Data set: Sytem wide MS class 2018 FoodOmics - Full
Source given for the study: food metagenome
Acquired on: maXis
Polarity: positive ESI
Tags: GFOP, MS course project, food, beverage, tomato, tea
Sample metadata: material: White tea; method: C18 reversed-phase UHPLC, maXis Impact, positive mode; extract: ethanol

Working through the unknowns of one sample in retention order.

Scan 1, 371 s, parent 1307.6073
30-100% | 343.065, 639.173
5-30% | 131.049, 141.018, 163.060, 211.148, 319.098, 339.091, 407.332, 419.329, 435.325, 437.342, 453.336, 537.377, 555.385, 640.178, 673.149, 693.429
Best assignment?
Ion formula probably C65H95O27+. Class: Prenol lipids.
Peaks:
  131.049 C9H7O+
  141.018 C6H5O4+
  163.060 C6H11O5+
  211.148 C16H19+
  319.098 C20H15O4+
  339.091 C12H19O11+
  343.065 C14H15O10+
  407.332 C29H43O+
  419.329 C30H43O+
  435.325 C30H43O2+
  437.342 C30H45O2+
  453.336 C30H45O3+

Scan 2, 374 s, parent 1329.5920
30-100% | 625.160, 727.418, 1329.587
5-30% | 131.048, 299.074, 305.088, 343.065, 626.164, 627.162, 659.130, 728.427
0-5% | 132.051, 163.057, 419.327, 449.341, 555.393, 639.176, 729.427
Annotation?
Ion formula probably C65H94NaO27+. This ion alone may not settle the call. Much of the strong signal is not assigned to this ion.

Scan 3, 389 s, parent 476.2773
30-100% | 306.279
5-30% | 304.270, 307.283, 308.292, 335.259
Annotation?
Likely the lipid LPE 18:3 (C23H42NO7P, [M+H]+).
Peaks:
  306.279 C20H36NO+ (loss of C3H7O6P)

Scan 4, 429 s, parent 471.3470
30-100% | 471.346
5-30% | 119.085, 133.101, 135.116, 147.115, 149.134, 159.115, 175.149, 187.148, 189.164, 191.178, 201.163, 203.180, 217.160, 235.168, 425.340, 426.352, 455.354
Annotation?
[M+H]+ of C30H46O4, probably enoxolone, CC1(C(=O)O)CCC2(C)CCC3(C)C(=CC(=O)C4C5(C)CCC(O)C(C)(C)C5CCC43C)C2C1. Class: Prenol lipids.
Peaks:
  119.085 C9H11+
  133.101 C10H13+
  135.116 C10H15+
  175.149 C13H19+
  187.148 C14H19+
  189.164 C14H21+
  201.163 C15H21+
  203.180 C15H23+
  235.168 C15H23O2+
  425.340 C29H45O2+ (loss of CH2O2)
  471.346 C30H47O4+ precursor
Possible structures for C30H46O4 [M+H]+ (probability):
  enoxolone, CC1(C(=O)O)CCC2(C)CCC3(C)C(=CC(=O)C4C5(C)CCC(O)C(C)(C)C5CCC43C)C2C1 (0.83)
  none of these (0.17)

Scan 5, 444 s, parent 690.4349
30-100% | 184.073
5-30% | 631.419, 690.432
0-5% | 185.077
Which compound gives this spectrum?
Ion formula probably C35H65NO10P+.
Peaks:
  184.073 C5H15NO4P+
  690.432 C35H65NO10P+ precursor

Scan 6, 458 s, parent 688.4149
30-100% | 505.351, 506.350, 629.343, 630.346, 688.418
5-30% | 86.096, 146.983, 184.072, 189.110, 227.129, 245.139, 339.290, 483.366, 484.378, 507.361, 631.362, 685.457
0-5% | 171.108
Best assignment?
Tentatively the lipid PC 25:1;O2 (C33H64NO10P, [M+Na]+).
Peaks:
  86.096 C5H12N+
  184.072 C9H12O4+•
  227.129 C15H17NO+•
  245.139 C12H21O5+
  339.290 C21H39O3+
  507.361 C30H52O4P+ (loss of C3H12NNaO6)
  629.343 C30H55NaO10P+ (loss of C3H9N)
  688.418 C33H64NNaO10P+ precursor

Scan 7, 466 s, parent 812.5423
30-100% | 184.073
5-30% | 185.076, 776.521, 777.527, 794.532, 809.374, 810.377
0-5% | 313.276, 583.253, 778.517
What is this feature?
Ion C44H79NO10P+, likely [M+H]+ of C44H78NO10P; structure open. Class: Glycerophospholipids.
Peaks:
  184.073 C5H15NO4P+
  776.521 C44H75NO8P+ (loss of 2 H2O)
  794.532 C44H77NO9P+ (loss of H2O)

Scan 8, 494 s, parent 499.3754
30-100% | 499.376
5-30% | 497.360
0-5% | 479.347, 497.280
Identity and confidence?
Ion formula C30H52NaO4+; adduct and structure open.
